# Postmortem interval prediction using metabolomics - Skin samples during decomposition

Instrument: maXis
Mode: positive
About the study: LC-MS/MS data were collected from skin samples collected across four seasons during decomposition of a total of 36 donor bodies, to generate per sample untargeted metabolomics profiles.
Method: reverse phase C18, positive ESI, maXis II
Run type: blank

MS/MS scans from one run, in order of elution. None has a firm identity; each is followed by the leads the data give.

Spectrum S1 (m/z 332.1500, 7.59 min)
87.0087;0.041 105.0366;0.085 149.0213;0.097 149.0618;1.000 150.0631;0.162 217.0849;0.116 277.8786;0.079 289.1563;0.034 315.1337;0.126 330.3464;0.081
The ion is C18H22NO5+. This scan alone may not settle the call. Some main peaks are unassigned, so the spectrum may be mixed.

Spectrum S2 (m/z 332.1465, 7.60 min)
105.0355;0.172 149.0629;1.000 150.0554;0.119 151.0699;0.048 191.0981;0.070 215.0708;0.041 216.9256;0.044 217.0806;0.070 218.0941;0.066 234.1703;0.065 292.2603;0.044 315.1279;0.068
The ion is C18H22NO5+. This scan alone may not settle the call. Some main peaks are unassigned, so the spectrum may be mixed.

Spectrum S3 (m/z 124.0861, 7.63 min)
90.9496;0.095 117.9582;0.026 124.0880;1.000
The ion is C6H10N3+. This scan alone may not settle the call.

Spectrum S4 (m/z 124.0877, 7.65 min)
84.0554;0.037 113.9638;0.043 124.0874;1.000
Ion formula probably C6H10N3+. This scan alone may not settle the call.

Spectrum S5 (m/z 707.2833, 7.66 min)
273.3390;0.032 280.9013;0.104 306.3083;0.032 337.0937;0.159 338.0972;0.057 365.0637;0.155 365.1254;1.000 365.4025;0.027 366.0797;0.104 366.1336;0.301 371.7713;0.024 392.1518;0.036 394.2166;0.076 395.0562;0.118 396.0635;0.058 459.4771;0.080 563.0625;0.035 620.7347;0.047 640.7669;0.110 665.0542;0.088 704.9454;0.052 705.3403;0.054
Tentatively Di(propylene glycol) dibenzoate, CC(COCC(C)OC(=O)c1ccccc1)OC(=O)c1ccccc1 (C20H22O5, [2M+Na]+). This ion alone may not settle the call. Confidence 0.52.

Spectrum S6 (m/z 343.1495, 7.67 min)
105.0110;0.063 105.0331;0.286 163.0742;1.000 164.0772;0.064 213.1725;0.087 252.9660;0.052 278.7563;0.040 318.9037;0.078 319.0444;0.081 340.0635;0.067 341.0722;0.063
[M+H]+ of C20H22O5, probably Di(propylene glycol) dibenzoate, CC(COCC(C)OC(=O)c1ccccc1)OC(=O)c1ccccc1. This scan alone may not settle the call. Confidence 0.78.
Possible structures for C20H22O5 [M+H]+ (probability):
- 0.78 Di(propylene glycol) dibenzoate, CC(COCC(C)OC(=O)c1ccccc1)OC(=O)c1ccccc1
- 0.04 2-(2-benzoyloxypropoxy)propyl benzoate, CC(COC(=O)c1ccccc1)OCC(C)OC(=O)c1ccccc1
- 0.18 not listed

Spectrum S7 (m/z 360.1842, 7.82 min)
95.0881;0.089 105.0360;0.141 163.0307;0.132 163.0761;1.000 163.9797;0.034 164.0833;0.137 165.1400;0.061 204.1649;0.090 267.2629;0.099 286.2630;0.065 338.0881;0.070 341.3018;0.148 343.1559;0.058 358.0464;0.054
Ion formula probably C17H30NO5S+. This scan alone may not settle the call. Confidence 0.72.

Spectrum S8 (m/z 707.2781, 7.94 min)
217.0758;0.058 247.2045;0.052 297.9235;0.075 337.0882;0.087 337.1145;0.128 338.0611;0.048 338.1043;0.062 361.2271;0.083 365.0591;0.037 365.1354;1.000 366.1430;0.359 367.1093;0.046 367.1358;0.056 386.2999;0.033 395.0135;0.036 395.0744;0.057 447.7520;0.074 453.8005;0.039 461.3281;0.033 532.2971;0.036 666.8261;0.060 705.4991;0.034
Tentatively Di(propylene glycol) dibenzoate, CC(COCC(C)OC(=O)c1ccccc1)OC(=O)c1ccccc1 (C20H22O5, [2M+Na]+). Class: Benzene and substituted derivatives. This ion alone may not settle the call. Confidence 0.54.

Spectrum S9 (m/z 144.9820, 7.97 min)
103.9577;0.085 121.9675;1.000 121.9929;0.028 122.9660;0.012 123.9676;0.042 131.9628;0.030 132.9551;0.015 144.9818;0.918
Ion formula probably C5H2N2NaS+. This scan alone may not settle the call. Some main peaks are unassigned, so the spectrum may be mixed.

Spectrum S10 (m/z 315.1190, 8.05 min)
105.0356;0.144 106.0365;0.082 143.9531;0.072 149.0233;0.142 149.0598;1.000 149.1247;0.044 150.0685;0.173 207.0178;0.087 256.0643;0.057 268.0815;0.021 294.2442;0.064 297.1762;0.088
[M+H]+ of C18H18O5, probably Diethylene glycol dibenzoate, O=C(OCCOCCOC(=O)c1ccccc1)c1ccccc1. This scan alone may not settle the call. Confidence 0.76.
Possible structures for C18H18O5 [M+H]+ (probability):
- 0.76 Diethylene glycol dibenzoate, O=C(OCCOCCOC(=O)c1ccccc1)c1ccccc1
- 0.24 not listed

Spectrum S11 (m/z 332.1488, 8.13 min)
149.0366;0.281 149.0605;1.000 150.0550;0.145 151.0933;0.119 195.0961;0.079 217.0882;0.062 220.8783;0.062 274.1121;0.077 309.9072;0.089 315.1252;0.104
Mass differences fit NH3 to 315.1252. The ion is C18H22NO5+. This scan alone may not settle the call. Confidence 0.94.

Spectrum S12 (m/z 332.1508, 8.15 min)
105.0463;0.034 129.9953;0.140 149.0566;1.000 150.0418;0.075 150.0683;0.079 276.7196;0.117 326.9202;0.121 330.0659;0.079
Ion formula probably C18H22NO5+. This scan alone may not settle the call. Some main peaks are unassigned, so the spectrum may be mixed.

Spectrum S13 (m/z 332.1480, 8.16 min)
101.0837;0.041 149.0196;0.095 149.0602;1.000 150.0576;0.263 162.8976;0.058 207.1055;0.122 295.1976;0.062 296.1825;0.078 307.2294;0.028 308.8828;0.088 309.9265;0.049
Ion formula probably C18H22NO5+. This scan alone may not settle the call. Confidence 0.85.
Possible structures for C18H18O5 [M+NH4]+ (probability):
- 0.29 Diethylene glycol dibenzoate, O=C(OCCOCCOC(=O)c1ccccc1)c1ccccc1
- 0.71 not listed

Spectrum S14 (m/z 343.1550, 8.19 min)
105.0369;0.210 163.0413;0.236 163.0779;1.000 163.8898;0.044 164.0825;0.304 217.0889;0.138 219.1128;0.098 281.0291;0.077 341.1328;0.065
The ion is C20H23O5+. This scan alone may not settle the call. Some main peaks are unassigned, so the spectrum may be mixed.

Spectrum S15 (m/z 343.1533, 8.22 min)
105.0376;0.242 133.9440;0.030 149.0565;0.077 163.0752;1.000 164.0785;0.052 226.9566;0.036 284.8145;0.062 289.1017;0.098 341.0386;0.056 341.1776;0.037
[M+H]+ of C20H22O5, probably Di(propylene glycol) dibenzoate, CC(COCC(C)OC(=O)c1ccccc1)OC(=O)c1ccccc1. This scan alone may not settle the call. Confidence 0.76.
Possible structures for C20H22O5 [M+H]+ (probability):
- 0.76 Di(propylene glycol) dibenzoate, CC(COCC(C)OC(=O)c1ccccc1)OC(=O)c1ccccc1
- 0.06 3-(3-benzoyloxypropoxy)propyl benzoate, O=C(OCCCOCCCOC(=O)c1ccccc1)c1ccccc1
- 0.06 2-(2-benzoyloxypropoxy)propyl benzoate, CC(COC(=O)c1ccccc1)OCC(C)OC(=O)c1ccccc1
- 0.12 not listed

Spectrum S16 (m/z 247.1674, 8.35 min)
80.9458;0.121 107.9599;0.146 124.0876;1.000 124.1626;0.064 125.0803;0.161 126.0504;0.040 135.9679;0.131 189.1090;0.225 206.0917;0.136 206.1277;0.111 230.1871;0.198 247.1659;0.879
Ion formula probably C12H19N6+. This scan alone may not settle the call.

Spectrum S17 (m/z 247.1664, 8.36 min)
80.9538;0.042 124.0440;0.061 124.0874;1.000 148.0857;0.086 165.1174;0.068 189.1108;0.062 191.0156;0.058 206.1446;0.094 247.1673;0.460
Ion formula probably C12H19N6+. This scan alone may not settle the call. Confidence 0.90.

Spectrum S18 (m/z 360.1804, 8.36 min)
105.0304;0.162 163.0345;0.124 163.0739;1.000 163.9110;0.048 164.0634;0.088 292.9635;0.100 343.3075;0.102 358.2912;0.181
Ion formula probably C20H26NO5+. This scan alone may not settle the call. Confidence 0.76.

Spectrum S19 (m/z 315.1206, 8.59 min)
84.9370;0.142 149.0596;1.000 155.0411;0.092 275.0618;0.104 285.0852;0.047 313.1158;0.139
[M+H]+ of C18H18O5, probably Diethylene glycol dibenzoate, O=C(OCCOCCOC(=O)c1ccccc1)c1ccccc1. This scan alone may not settle the call. Confidence 0.87.
Possible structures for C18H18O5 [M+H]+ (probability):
- 0.87 Diethylene glycol dibenzoate, O=C(OCCOCCOC(=O)c1ccccc1)c1ccccc1
- 0.13 not listed

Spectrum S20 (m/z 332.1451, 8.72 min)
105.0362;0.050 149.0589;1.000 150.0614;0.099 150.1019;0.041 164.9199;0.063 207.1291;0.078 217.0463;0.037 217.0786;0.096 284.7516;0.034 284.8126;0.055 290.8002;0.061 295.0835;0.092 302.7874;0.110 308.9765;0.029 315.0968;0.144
Ion formula probably C18H22NO5+. This scan alone may not settle the call. Confidence 0.83.
Possible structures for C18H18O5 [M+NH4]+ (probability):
- 0.29 Diethylene glycol dibenzoate, O=C(OCCOCCOC(=O)c1ccccc1)c1ccccc1
- 0.71 not listed

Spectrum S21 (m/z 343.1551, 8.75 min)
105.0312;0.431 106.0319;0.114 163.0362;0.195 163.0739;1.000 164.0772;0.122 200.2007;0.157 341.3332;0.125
The ion is C20H23O5+. This scan alone may not settle the call.

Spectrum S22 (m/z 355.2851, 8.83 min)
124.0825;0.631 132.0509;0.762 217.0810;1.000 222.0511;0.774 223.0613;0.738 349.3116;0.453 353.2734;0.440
Ion formula probably C21H39O4+. This scan alone may not settle the call.
